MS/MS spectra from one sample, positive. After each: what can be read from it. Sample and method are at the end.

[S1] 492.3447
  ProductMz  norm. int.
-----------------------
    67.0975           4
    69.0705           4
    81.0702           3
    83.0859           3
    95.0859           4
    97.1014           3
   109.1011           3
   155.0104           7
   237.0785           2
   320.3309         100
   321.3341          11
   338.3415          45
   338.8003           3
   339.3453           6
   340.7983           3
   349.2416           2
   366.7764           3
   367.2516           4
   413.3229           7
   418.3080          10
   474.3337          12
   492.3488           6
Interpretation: The ion is C25H51NO6P+. It comes off at 39.9 min.

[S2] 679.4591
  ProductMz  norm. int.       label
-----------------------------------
    59.0499           4    C3H7O+
    87.0446           1   C4H7O2+
    89.0605           2 C4H9O2+ (piece *COC(C)CO)
    90.9769           1
   121.0357           1
   133.1631           1
   282.2210           1
   379.8643           1
   679.4605         100 C33H68NaO12+ (precursor)
Interpretation: Likely PPG (11), CC(O)COC(C)COC(C)COC(C)COC(C)COC(C)COC(C)COC(C)COC(C)COC(C)COC(C)CO (C33H68O12, [M+Na]+). This ion alone may not settle the call. It comes off at 39.9 min.

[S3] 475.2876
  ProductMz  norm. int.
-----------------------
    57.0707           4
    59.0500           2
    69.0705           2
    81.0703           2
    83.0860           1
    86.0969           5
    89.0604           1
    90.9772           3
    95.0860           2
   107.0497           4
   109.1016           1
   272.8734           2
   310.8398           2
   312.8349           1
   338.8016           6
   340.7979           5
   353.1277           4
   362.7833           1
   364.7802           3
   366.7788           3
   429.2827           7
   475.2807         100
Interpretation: Neutral losses: CH2O2 to 429.2827. Fragments with one fitting formula: 109.1016 C8H13+, 107.0497 C7H7O+, 95.0860 C7H11+, 89.0604 C4H9O2+, 86.0969 C5H12N+, 83.0860 C6H11+, 81.0703 C6H9+, 69.0705 C5H9+. Commonly read as 89.0604 (polyethylene glycol unit), 86.0969 (leucine or isoleucine immonium), though other structures fit. It comes off at 39.9 min.

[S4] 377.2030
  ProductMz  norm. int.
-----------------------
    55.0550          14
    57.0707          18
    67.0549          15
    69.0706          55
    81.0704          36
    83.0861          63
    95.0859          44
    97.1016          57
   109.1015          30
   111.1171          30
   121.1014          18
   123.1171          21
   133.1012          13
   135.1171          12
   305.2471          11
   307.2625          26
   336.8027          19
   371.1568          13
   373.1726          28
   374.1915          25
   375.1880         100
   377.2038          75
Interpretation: Formula candidates: C15H29N4O7+ 0.76; C26H30Cl+ 0.22. The first would be C15H28N4O7 as [M+H]+. Under C15H29N4O7+: fragment formulas: 135.1171 C10H15+, 133.1012 C10H13+, 123.1171 C9H15+, 121.1014 C9H13+, 111.1171 C8H15+, 109.1015 C8H13+, 97.1016 C7H13+, 95.0859 C7H11+, 83.0861 C6H11+, 81.0704 C6H9+, 69.0706 C5H9+, 67.0549 C5H7+, 57.0707 C4H9+, 55.0550 C4H7+. It comes off at 39.9 min.

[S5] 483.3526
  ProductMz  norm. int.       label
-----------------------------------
    57.0342           8    C3H5O+
    57.0708           4
    59.0499         100    C3H7O+
    89.0602           7   C4H9O2+
    90.9771          11
   101.0601          21   C5H9O2+
   115.0758           5  C6H11O2+
   117.0913          19  C6H13O2+
   133.0862           5  C6H13O3+
   159.0091           4
Interpretation: Likely PPG (8), CC(O)COC(C)COC(C)COC(C)COC(C)COC(C)COC(C)COC(C)CO or a close isomer (C24H50O9, [M+H]+). Class: Organooxygen compounds. It comes off at 39.9 min.
Chance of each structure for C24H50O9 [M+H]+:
22% PPG (8), CC(O)COC(C)COC(C)COC(C)COC(C)COC(C)COC(C)COC(C)CO
13% CC(O)COC(C)COC(C)COC(C)COCC(C)OCC(C)OCC(C)OCC(C)O
65% none of these

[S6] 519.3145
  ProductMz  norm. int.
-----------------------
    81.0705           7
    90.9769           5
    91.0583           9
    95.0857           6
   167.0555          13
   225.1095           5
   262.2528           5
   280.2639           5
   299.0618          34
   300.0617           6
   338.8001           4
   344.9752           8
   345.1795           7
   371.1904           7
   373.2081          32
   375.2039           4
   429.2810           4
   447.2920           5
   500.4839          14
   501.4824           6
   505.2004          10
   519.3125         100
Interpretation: Likely siloxane background ion. This scan alone may not settle the call. It comes off at 40.0 min.

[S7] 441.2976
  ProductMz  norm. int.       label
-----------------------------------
    57.0342           5    C3H5O+
    57.0705           3     C4H9+
    59.0499          30    C3H7O+
    66.9163           3
    81.0705           7     C6H9+
    89.0602           7
    90.9772          11
    98.9845           8
   101.0600           5   C5H9O2+
   115.0754           3  C6H11O2+
   117.0913          11  C6H13O2+
   133.0857           3
   139.0154          12
   171.0059           5
   175.1330           3  C9H19O3+
   189.0159           3 C8H6NaO4+
   218.8809           4
   256.9142           3
   258.9109           6
   315.1565          26
   316.1589           2
   441.2971         100 C26H42NaO4+ (precursor)
Interpretation: Tentatively Diisononyl phthalate, CC(C)CCCCCCOC(=O)c1ccccc1C(=O)OCCCCCCC(C)C or a related isomer (C26H42O4, [M+Na]+). It comes off at 40.0 min.
Chance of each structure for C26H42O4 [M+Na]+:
55% Diisononyl phthalate, CC(C)CCCCCCOC(=O)c1ccccc1C(=O)OCCCCCCC(C)C
8% Dinonyl phthalate, CCCCCCCCCOC(=O)c1ccccc1C(=O)OCCCCCCCCC
7% Bis(3,5,5-trimethylhexyl) phthalate, CC(CCOC(=O)c1ccccc1C(=O)OCCC(C)CC(C)(C)C)CC(C)(C)C
30% none of these

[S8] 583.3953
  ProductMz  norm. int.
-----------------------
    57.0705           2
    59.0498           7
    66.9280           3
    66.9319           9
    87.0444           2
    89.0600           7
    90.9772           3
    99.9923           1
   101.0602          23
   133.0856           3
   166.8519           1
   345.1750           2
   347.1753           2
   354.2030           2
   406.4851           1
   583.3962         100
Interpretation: Fragments with one fitting formula: 101.0602 C5H9O2+, 89.0600 C4H9O2+, 87.0444 C4H7O2+, 59.0498 C3H7O+, 57.0705 C4H9+. Commonly read as 89.0600 (polyethylene glycol unit), though other structures fit. It comes off at 39.9 min.

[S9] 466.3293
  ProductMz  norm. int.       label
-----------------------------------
    57.0708           4
    59.0500           4
    83.0864           3
    89.0605           4
    90.9772           3
   101.0605          19   C5H9O2+
   129.0526           6
   155.0109           4  C3H8O5P+
   294.3164         100  C20H40N+
   295.3198          12
   312.3270          38 C20H42NO+
   313.3310           4
   392.2944          10 C20H43NO4P+ (loss of C3H6O2)
   448.3203           9 C23H47NO5P+ (loss of H2O)
   466.3286           5 C23H49NO6P+ (precursor)
Interpretation: Likely formula C23H48NO6P ([M+H]+, ion C23H49NO6P+). Class: Glycerophospholipids. It comes off at 40.0 min.

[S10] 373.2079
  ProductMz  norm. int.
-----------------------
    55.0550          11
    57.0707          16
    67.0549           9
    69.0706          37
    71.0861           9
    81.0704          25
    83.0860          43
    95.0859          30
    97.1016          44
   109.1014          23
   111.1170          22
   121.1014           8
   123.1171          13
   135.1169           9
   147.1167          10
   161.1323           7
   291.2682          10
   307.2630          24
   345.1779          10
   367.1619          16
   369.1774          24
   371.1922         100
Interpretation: Neutral losses: C2H4 to 345.1779. Formula candidates: C25H26FN2+ 0.73; C15H33O10+ 0.27. The first would be C25H25FN2 as [M+H]+. Under C25H26FN2+: main product ions: 345.1779 C23H22FN2+, 161.1323 C12H17+, 147.1167 C11H15+, 135.1169 C10H15+, 123.1171 C9H15+, 121.1014 C9H13+, 111.1170 C8H15+, 109.1014 C8H13+, 97.1016 C7H13+, 95.0859 C7H11+, 83.0860 C6H11+, 81.0704 C6H9+, 71.0861 C5H11+, 69.0706 C5H9+, 67.0549 C5H7+, 57.0707 C4H9+, 55.0550 C4H7+. It comes off at 39.9 min.

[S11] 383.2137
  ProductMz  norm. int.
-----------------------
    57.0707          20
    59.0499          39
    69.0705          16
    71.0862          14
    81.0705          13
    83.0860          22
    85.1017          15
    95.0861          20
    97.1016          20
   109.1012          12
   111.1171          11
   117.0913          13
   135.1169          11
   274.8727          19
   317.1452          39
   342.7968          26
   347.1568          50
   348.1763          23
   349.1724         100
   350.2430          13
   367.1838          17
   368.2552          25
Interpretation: Fragments with one fitting formula: 135.1169 C10H15+, 117.0913 C6H13O2+, 111.1171 C8H15+, 109.1012 C8H13+, 97.1016 C7H13+, 95.0861 C7H11+, 85.1017 C6H13+, 83.0860 C6H11+, 81.0705 C6H9+, 71.0862 C5H11+, 69.0705 C5H9+. It comes off at 40.0 min.

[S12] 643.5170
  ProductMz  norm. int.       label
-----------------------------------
    57.0705           3
    59.0498           8    C3H7O+
    67.0548           5     C5H7+
    81.0704           8     C6H9+
    89.0601           2
    90.9770           5
    95.0860          10    C7H11+
   101.0601           4   C5H9O2+
   109.1016           7    C8H13+
   126.0317           3
   133.1012           2
   262.2527          62
   263.2569           5
   280.2635          22 C18H34NO+
   351.2744          14
   366.7762           2
   369.2846          22
   371.1925           3
   373.2074           3
   500.4827         100 C34H62NO+
   501.4866          14
   518.4935          26 C34H64NO2+
Interpretation: Tentatively CCCCCCCCCC=CCCC=CC(O)C(COP(=O)(O)CCN)NC(=O)CCCCCCCCCCCCCCC or a related isomer (C36H71N2O5P, [M+H]+). Class: Sphingolipids. It comes off at 40.0 min.
Chance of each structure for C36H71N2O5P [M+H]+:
37% CCCCCCCCCC=CCCC=CC(O)C(COP(=O)(O)CCN)NC(=O)CCCCCCCCCCCCCCC
63% none of these

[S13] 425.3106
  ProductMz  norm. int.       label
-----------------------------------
    57.0343           9    C3H5O+
    57.0707           6     C4H9+
    59.0499         100    C3H7O+
    69.0706           4     C5H9+
    71.0861           4    C5H11+
    81.0704           4     C6H9+
    83.0861           3
    86.0970           3
    89.0601           5   C4H9O2+
    95.0861           4    C7H11+
    97.1017           4
   101.0602          16   C5H9O2+
   111.1171           3
   117.0913          23  C6H13O2+
   144.9974           7    CH5O8+
   266.2480           4
   345.1769          13
   365.1927           8
   367.2522           3
   393.2478           4
   411.2587          48
   412.2624           8
Interpretation: Likely PPG (7), CC(O)COC(C)COC(C)COC(C)COC(C)COC(C)COC(C)CO or a close isomer (C21H44O8, [M+H]+). Class: Organooxygen compounds. It comes off at 39.9 min.
Chance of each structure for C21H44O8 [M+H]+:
33% PPG (7), CC(O)COC(C)COC(C)COC(C)COC(C)COC(C)COC(C)CO
6% CC(O)COCC(C)OCC(C)OCC(C)OCC(C)OCC(C)OCC(C)O
61% none of these

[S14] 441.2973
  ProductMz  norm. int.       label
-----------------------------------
    57.0341           3    C3H5O+
    57.0706           3     C4H9+
    59.0499          30    C3H7O+
    66.9163           4
    71.0861           3    C5H11+
    81.0705           7     C6H9+
    89.0603           5
    90.9771           9
    98.9845           5
   101.0600           5   C5H9O2+
   115.0755           3  C6H11O2+
   117.0914           9  C6H13O2+
   133.0860           3
   139.0153          12
   171.0052           5
   175.1330           3  C9H19O3+
   189.0161           3 C8H6NaO4+
   218.8797           3
   258.9116           6
   315.1565          24
   316.1600           3
   441.2970         100 C26H42NaO4+ (precursor)
Interpretation: Tentatively Diisononyl phthalate, CC(C)CCCCCCOC(=O)c1ccccc1C(=O)OCCCCCCC(C)C or a related isomer (C26H42O4, [M+Na]+). It comes off at 39.9 min.
Chance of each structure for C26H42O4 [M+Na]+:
56% Diisononyl phthalate, CC(C)CCCCCCOC(=O)c1ccccc1C(=O)OCCCCCCC(C)C
8% Dinonyl phthalate, CCCCCCCCCOC(=O)c1ccccc1C(=O)OCCCCCCCCC
7% Bis(3,5,5-trimethylhexyl) phthalate, CC(CCOC(=O)c1ccccc1C(=O)OCCC(C)CC(C)(C)C)CC(C)(C)C
29% none of these

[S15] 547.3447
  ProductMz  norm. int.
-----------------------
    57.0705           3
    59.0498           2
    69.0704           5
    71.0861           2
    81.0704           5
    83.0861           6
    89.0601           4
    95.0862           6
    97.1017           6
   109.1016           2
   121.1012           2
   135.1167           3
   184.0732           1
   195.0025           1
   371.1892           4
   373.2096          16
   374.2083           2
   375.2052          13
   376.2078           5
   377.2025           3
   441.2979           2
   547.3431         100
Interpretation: Fragments with one fitting formula: 121.1012 C9H13+, 109.1016 C8H13+, 97.1017 C7H13+, 95.0862 C7H11+, 89.0601 C4H9O2+, 83.0861 C6H11+, 81.0704 C6H9+, 71.0861 C5H11+, 69.0704 C5H9+, 59.0498 C3H7O+, 57.0705 C4H9+. Commonly read as 89.0601 (polyethylene glycol unit), though other structures fit. It comes off at 39.9 min.

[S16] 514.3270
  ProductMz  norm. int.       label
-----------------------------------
    57.0345           4
    59.0501          31    C3H7O+
    67.0633          15
    67.0667           4
    83.0863           3
    89.0605           7
    90.9778           7
   117.0916          10  C6H13O2+
   120.9663           3
   131.0713           4  C6H11O3+
   145.9984           4 C2H6NNaO3P+
   176.9930          46 C3H7NaO5P+
   195.0037           3
   221.9517           3
   334.8076           4
   360.7870           3
   385.6674           2
   391.3230           3
   453.2753          14 C23H43NaO5P+ (loss of C2H7NO)
   457.2878           3
   471.2866         100 C23H45NaO6P+ (loss of C2H5N)
   472.2903          10
Interpretation: Tentatively the lipid LPE O-20:2 (C25H50NO6P, [M+Na]+). It comes off at 40.0 min.

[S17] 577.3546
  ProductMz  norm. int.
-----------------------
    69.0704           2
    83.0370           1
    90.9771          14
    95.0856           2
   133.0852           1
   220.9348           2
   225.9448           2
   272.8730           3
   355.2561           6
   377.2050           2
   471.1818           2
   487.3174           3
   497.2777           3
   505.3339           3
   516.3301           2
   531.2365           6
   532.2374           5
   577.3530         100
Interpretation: Fragments with one fitting formula: 95.0856 C7H11+, 69.0704 C5H9+. It comes off at 39.9 min.

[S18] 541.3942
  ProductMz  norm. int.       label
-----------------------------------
    57.0342           9    C3H5O+
    57.0706           5     C4H9+
    59.0499         100    C3H7O+
    69.0704           6     C5H9+
    71.0861           5    C5H11+
    89.0602          12   C4H9O2+
    90.9769           8
    95.0860           2
   101.0601          21   C5H9O2+
   115.0754           2
   117.0914          19  C6H13O2+
   133.0858           3
   175.1328           2
   274.9504           4
   349.1716           6
   364.7817           2
   365.2093           2
   371.1950           2
   373.2074           6 C15H33O10+
   375.2013           3
   377.2025           3
Interpretation: Tentatively PPG (9), CC(O)COC(C)COC(C)COC(C)COC(C)COC(C)COC(C)COC(C)COC(C)CO (C27H56O10, [M+H]+). Class: Organooxygen compounds. It comes off at 39.9 min.
Chance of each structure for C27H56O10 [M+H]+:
62% PPG (9), CC(O)COC(C)COC(C)COC(C)COC(C)COC(C)COC(C)COC(C)COC(C)CO
38% none of these

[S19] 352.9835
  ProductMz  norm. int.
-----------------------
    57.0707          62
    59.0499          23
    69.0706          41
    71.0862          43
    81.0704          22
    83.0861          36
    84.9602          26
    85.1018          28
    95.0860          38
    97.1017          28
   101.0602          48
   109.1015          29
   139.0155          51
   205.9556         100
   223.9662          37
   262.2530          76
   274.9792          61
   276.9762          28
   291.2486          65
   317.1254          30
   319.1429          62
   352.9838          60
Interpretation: Fragments with one fitting formula: 109.1015 C8H13+, 101.0602 C5H9O2+, 97.1017 C7H13+, 95.0860 C7H11+, 85.1018 C6H13+, 83.0861 C6H11+, 81.0704 C6H9+, 71.0862 C5H11+, 69.0706 C5H9+, 59.0499 C3H7O+. It comes off at 39.9 min.

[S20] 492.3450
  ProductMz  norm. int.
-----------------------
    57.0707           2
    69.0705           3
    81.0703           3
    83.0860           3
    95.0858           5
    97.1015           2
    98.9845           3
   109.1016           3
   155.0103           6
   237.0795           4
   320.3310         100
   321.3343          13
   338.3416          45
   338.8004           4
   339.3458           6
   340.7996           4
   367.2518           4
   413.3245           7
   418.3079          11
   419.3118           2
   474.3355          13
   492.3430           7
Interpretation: The ion is C25H51NO6P+. It comes off at 39.9 min.

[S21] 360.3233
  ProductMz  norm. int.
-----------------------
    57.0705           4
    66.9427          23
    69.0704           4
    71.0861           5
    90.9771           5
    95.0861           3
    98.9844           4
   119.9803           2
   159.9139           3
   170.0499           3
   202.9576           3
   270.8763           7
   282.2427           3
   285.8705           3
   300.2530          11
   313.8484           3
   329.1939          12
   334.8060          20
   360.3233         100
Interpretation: The ion is C22H43NNaO+. This ion alone may not settle the call. It comes off at 39.9 min.

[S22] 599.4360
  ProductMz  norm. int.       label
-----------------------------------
    57.0342           4    C3H5O+
    57.0706           5     C4H9+
    59.0499         100    C3H7O+
    80.9485           4
    89.0601           3
    90.9772           7
   101.0601          19   C5H9O2+
   117.0913          19  C6H13O2+
   202.2237           4
   223.0709           3
   354.9904           3
   373.2082           5 C15H33O10+
   418.2641          35
   495.0338           4
Interpretation: Tentatively CC(O)COC(C)COC(C)COC(C)COC(C)COCC(C)OCC(C)OCC(C)OCC(C)OCC(C)O or a related isomer (C30H62O11, [M+H]+). Class: Organooxygen compounds. It comes off at 39.9 min.
Chance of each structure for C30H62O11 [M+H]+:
30% PPG (10), CC(O)COC(C)COC(C)COC(C)COC(C)COC(C)COC(C)COC(C)COC(C)COC(C)CO
13% CC(O)COC(C)COC(C)COC(C)COC(C)COCC(C)OCC(C)OCC(C)OCC(C)OCC(C)O
57% none of these

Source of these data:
Source: Vulcanidas insolatus
Mass spectrometer: Q Exactive
Preparation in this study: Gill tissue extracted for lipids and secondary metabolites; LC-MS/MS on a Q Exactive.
Material: gill tissue
Project: Bathymodiolus comp
